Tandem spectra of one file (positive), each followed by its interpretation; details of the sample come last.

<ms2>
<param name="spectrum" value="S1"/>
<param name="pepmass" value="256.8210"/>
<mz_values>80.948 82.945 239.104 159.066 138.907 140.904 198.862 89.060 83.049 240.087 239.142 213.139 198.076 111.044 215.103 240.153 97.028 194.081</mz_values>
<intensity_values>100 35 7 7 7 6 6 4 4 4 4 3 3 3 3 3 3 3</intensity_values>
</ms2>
Reads as inorganic or metal-containing ion. (p = 0.80). Observed at 0.8 min.

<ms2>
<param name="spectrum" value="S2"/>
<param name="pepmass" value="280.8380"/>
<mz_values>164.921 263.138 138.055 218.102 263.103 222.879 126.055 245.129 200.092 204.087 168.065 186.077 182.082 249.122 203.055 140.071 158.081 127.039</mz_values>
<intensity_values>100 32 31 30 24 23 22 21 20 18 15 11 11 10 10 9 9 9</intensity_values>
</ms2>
Reads as inorganic or metal-containing ion. This scan alone may not settle the call. (p = 0.78). Observed at 0.8 min.

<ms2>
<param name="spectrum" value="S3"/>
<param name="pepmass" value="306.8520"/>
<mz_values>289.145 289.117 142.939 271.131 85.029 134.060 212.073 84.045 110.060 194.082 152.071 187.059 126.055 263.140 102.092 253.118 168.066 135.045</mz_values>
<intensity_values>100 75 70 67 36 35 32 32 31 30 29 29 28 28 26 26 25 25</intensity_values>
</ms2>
Reads as inorganic or metal-containing ion. This scan alone may not settle the call. (p = 0.78). Observed at 0.8 min.

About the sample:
Source given for the study: Ocean Environmental Samples
Acquired on: Q Exactive
Study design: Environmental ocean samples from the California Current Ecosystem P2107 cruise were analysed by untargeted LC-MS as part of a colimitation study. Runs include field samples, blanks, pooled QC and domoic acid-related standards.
Method: Q Exactive
Title: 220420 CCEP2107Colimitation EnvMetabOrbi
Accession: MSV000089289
